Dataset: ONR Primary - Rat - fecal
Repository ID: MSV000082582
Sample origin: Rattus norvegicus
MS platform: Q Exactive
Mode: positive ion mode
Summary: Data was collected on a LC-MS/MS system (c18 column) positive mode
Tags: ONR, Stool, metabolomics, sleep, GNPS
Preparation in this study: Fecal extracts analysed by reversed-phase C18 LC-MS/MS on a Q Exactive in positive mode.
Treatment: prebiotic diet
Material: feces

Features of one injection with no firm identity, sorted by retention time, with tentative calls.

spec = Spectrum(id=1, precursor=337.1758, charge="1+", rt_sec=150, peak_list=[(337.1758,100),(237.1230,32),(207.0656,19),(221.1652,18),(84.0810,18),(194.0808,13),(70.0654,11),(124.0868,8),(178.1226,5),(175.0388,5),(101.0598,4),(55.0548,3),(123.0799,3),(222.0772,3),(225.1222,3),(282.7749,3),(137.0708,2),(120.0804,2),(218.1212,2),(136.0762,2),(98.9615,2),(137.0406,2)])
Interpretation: Small ions: 136.0762 C8H10NO+, 124.0868 C6H10N3+, 120.0804 C8H10N+, 101.0598 C5H9O2+, 84.0810 C5H10N+, 70.0654 C4H8N+, 55.0548 C4H7+. Possible markers: 84.0810 (lysine or pipecolate immonium), 70.0654 (proline immonium). Ranked ion formulas (unconfirmed): C17H25N2O5+ (85% of fragment height).

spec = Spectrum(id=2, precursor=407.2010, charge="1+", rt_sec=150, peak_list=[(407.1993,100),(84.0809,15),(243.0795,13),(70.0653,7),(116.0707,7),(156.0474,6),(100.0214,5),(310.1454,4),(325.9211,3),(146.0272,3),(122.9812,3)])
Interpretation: Small ions: 116.0707 C5H10NO2+, 84.0809 C5H10N+, 70.0653 C4H8N+. Possible markers: 84.0809 (lysine or pipecolate immonium), 70.0653 (proline immonium).

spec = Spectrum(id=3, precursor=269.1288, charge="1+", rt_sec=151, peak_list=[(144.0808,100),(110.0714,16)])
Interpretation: Small ions: 144.0808 C10H10N+. Ranked ion formulas (unconfirmed): C16H17N2O2+ (49% of fragment height).

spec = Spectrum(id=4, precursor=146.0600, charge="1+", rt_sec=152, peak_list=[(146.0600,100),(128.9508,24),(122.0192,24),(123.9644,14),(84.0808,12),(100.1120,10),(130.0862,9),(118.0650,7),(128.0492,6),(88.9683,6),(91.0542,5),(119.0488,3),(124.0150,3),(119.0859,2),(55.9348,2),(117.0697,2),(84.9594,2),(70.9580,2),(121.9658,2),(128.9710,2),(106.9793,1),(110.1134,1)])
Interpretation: Best ion formula, uncertain: C9H8NO+.

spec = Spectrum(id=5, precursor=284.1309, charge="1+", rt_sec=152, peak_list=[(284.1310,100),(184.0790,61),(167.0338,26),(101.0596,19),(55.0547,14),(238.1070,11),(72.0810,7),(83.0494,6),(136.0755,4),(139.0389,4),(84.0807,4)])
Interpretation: Small ions: 84.0807 C5H10N+, 83.0494 C5H7O+, 72.0810 C4H10N+, 55.0547 C4H7+.

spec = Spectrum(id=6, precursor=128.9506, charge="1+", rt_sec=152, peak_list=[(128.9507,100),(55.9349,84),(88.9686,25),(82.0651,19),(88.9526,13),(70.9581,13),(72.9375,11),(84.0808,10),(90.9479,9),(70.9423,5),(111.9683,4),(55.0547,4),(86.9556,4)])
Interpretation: Likely inorganic or metal-containing ion.

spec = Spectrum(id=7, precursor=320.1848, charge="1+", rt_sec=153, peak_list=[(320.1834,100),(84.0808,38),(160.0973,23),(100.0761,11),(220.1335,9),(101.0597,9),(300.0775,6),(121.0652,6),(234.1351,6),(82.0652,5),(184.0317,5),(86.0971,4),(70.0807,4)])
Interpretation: Ranked ion formulas (unconfirmed): C18H26NO4+ (75% of fragment height). Assuming C18H26NO4+: main product ions: 220.1335 C13H18NO2+, 160.0973 C7H14NO3+, 121.0652 C8H9O+, 101.0597 C5H9O2+, 100.0761 C5H10NO+, 86.0971 C5H12N+, 84.0808 C5H10N+, 82.0652 C5H8N+.

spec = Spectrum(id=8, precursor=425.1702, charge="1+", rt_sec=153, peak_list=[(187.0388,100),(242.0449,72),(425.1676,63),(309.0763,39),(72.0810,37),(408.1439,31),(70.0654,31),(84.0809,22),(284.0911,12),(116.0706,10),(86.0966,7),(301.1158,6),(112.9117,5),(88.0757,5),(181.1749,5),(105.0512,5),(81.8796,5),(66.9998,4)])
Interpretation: Losses from the precursor: NH3 to 408.1439. Ranked ion formulas (unconfirmed): C23H25N2O6+ (81% of fragment height); C18H30N2NaO6S+ (85% of fragment height). Assuming C23H25N2O6+: assigned ions: 408.1439 C23H22NO6+, 309.0763 C18H13O5+, 284.0911 C16H14NO4+, 242.0449 C13H8NO4+, 187.0388 C11H7O3+, 116.0706 C5H10NO2+, 88.0757 C4H10NO+, 86.0966 C5H12N+, 84.0809 C5H10N+, 72.0810 C4H10N+, 70.0654 C4H8N+.
